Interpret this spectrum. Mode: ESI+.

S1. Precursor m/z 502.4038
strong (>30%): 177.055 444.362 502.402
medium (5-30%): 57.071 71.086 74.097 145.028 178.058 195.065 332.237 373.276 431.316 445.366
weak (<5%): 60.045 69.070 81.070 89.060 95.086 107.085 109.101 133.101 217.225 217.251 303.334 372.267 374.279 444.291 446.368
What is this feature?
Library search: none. No confident formula. Fragments with one fitting formula: 95.086 C7H11+, 74.097 C4H12N+, 71.086 C5H11+. Observed at 9.9 min.

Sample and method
Source given for the study: environmental samples
Mass spectrometer: Q Exactive HF
Preparation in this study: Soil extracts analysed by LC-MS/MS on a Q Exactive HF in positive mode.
Run details: setting: forest; method: positive mode LC-MS/MS, Q Exactive HF; material: forest soil
Study: Tuebingen Forest Soil Meta-Metabolome
Tags: Soil, Meta-Metabolome
